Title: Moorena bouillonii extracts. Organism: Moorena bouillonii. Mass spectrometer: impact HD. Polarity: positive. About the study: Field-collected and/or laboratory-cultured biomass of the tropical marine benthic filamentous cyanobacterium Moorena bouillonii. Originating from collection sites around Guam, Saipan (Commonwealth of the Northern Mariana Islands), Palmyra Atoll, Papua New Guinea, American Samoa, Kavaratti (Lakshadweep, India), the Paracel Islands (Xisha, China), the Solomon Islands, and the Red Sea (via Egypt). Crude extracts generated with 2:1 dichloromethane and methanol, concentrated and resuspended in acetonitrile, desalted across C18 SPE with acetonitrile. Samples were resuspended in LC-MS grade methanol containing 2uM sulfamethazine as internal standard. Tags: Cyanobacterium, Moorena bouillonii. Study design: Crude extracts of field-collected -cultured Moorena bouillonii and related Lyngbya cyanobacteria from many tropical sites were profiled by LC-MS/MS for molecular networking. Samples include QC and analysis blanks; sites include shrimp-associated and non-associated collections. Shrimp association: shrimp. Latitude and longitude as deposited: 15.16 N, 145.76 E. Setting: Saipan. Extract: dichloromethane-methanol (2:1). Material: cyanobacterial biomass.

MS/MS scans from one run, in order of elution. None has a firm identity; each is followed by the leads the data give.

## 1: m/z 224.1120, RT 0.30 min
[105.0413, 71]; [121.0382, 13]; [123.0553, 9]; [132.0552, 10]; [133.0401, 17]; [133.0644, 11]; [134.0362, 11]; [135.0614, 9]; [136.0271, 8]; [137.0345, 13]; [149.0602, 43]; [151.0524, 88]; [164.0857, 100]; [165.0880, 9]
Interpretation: Low-mass fragments fit 132.0552 C7H6N3+.

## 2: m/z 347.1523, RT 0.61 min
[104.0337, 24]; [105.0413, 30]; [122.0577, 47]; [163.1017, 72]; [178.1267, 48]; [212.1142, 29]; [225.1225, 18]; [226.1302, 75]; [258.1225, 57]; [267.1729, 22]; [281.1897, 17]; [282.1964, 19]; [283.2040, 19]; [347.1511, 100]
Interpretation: Low-mass fragments fit 104.0337 C3H6NO3+.

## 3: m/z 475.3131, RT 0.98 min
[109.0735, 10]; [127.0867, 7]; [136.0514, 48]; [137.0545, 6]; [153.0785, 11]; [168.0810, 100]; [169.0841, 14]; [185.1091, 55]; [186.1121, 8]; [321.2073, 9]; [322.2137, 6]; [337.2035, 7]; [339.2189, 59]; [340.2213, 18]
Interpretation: Low-mass fragments fit 127.0867 C6H11N2O+.

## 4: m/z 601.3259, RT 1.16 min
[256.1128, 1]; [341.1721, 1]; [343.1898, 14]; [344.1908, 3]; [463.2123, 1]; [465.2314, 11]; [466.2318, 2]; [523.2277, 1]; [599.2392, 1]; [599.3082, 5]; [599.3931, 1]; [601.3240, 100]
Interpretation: Formula candidates: C34H46N2NaO6+ (85% of fragment height).

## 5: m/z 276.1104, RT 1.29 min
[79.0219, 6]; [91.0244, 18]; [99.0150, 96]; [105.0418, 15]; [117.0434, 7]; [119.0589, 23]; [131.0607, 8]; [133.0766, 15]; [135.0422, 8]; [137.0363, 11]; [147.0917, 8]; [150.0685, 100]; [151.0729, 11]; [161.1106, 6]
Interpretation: Low-mass fragments fit 147.0917 C9H11N2+, 133.0766 C8H9N2+, 131.0607 C8H7N2+.

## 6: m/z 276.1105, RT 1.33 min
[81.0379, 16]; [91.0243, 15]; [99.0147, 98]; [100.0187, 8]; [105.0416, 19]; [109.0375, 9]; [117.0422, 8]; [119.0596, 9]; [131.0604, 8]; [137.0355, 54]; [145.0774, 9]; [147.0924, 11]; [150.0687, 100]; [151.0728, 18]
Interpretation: Low-mass fragments fit 131.0604 C8H7N2+.

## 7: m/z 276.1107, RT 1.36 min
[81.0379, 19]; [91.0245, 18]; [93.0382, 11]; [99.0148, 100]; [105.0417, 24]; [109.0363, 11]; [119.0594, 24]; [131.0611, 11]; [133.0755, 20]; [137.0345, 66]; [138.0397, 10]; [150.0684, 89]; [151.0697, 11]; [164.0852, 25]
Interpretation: Low-mass fragments fit 133.0755 C8H9N2+.

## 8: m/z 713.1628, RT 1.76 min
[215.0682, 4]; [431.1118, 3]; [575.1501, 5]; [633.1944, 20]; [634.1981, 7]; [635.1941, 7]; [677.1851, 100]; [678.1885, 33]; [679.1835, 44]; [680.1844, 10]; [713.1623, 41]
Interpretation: Neutral losses: HCl to 677.1851, HPO3 to 633.1944.

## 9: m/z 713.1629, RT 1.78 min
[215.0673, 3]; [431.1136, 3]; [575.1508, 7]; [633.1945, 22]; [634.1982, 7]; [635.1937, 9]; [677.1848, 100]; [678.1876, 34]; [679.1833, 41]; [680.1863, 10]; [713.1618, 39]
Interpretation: Neutral losses: HCl to 677.1848, HPO3 to 633.1945.

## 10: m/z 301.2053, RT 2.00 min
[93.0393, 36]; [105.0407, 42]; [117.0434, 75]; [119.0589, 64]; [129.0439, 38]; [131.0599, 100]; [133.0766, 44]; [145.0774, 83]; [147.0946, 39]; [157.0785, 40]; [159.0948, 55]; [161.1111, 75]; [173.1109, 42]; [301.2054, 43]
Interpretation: Unknown.

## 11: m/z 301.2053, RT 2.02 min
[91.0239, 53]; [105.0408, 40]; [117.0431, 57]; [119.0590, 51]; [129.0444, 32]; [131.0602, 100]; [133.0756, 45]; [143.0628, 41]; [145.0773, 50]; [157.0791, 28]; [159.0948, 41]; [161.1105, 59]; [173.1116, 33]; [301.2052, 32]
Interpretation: Unassigned.

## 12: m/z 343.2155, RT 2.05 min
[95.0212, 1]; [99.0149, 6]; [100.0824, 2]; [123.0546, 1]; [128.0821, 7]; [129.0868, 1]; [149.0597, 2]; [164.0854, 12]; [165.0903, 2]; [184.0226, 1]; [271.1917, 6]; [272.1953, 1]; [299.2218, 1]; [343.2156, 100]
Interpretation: Low-mass fragments fit 128.0821 C5H10N3O+.

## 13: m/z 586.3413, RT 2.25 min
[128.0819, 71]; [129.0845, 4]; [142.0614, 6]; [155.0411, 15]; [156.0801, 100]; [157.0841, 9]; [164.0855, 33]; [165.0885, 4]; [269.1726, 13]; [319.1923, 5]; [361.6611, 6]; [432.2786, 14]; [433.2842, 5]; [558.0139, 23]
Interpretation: Low-mass fragments fit 142.0614 C5H8N3O2+, 128.0819 C5H10N3O+.

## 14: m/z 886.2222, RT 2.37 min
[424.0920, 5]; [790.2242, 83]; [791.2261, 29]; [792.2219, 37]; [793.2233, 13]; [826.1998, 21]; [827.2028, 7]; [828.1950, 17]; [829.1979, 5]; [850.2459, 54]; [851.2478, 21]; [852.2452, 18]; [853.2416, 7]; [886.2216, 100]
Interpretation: Neutral losses: HCl to 850.2459, C2H4O2 to 826.1998.

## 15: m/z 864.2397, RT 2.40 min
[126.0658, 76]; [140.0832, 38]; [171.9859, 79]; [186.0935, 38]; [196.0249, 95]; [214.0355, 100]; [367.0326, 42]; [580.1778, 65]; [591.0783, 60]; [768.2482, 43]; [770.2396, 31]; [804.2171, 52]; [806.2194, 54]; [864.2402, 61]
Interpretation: Neutral losses: C2H4O2 to 804.2171. Low-mass fragments fit 126.0658 C5H8N3O+.

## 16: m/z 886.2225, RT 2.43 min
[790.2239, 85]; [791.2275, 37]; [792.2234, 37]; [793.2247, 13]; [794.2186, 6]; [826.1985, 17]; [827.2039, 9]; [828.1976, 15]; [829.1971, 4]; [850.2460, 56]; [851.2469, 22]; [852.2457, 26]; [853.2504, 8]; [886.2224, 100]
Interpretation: Neutral losses: HCl to 850.2460, C2H4O2 to 826.1985.

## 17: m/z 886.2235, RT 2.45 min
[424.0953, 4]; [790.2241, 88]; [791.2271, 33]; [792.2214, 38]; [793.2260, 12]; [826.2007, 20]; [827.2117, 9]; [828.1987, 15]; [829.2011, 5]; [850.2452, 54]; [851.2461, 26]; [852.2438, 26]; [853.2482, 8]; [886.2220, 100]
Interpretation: Neutral losses: HCl to 850.2452, C2H4O2 to 826.2007.

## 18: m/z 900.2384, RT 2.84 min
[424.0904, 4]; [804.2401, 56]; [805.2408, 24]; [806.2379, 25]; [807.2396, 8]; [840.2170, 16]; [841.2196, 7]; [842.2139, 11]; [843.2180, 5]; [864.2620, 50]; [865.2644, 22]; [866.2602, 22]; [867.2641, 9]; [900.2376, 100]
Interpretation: Neutral losses: HCl to 864.2620, C2H4O2 to 840.2170.

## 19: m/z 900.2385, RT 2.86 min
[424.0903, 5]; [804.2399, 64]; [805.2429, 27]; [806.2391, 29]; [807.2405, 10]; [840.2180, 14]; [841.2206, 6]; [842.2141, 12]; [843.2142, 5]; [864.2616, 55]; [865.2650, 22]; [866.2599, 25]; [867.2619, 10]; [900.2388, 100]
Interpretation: Neutral losses: HCl to 864.2616, C2H4O2 to 840.2180.

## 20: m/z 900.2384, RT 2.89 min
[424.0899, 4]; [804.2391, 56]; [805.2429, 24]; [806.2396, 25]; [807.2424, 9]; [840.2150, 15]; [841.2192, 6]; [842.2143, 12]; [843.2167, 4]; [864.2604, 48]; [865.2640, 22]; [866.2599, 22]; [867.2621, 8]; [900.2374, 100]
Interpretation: Neutral losses: HCl to 864.2604, C2H4O2 to 840.2150.

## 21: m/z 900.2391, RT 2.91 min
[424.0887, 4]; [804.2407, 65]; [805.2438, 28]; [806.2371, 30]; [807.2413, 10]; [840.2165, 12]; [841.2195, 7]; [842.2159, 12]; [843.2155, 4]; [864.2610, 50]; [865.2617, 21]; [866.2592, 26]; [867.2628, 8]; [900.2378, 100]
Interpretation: Neutral losses: HCl to 864.2610, C2H4O2 to 840.2165.

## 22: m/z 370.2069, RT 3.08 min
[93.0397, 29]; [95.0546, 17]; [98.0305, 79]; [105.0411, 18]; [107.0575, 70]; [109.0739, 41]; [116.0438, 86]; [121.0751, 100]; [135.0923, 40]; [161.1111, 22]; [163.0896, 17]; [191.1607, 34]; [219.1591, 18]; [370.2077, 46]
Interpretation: Low-mass fragments fit 135.0923 C8H11N2+.

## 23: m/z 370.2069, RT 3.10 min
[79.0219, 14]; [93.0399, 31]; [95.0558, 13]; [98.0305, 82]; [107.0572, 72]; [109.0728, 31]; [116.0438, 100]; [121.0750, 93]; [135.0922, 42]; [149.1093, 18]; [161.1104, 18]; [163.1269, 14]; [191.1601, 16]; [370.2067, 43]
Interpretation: Low-mass fragments fit 135.0922 C8H11N2+.

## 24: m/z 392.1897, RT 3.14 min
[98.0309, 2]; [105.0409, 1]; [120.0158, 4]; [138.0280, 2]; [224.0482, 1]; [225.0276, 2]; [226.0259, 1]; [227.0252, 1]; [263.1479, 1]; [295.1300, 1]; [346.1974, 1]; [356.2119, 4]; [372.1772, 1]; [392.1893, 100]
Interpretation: Neutral losses: HCl to 356.2119.

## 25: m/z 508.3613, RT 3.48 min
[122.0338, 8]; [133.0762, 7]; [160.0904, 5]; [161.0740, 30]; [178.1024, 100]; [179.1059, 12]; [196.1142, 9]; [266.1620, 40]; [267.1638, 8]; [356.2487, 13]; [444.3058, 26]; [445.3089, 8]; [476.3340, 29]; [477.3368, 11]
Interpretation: Neutral losses: CH4O to 476.3340. Low-mass fragments fit 133.0762 C8H9N2+.

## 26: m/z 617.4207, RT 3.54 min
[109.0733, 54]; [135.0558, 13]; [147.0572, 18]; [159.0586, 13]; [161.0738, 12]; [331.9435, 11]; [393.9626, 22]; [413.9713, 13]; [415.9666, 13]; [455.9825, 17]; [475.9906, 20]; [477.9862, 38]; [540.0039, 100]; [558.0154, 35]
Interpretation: Best ion formula, uncertain: C40H57O5+. Another ion of the same compound would help confirm this. Much of the strong signal is not assigned to this ion.

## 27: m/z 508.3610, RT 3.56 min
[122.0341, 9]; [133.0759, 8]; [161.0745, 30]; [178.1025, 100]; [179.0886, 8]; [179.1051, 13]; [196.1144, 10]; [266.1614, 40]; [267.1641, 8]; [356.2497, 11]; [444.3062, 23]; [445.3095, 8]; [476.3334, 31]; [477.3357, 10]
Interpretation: Neutral losses: CH4O to 476.3334. Low-mass fragments fit 133.0759 C8H9N2+.

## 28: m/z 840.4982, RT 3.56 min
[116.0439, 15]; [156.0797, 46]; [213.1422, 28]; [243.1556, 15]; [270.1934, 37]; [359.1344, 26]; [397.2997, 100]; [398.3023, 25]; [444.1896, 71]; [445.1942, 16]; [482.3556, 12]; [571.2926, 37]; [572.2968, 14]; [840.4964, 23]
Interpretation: No confident match or formula.

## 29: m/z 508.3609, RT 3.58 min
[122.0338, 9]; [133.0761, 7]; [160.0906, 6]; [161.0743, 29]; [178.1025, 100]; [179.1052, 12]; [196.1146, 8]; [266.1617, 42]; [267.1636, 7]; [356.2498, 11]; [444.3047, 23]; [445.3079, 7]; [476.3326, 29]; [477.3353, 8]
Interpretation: Neutral losses: CH4O to 476.3326. Low-mass fragments fit 133.0761 C8H9N2+.
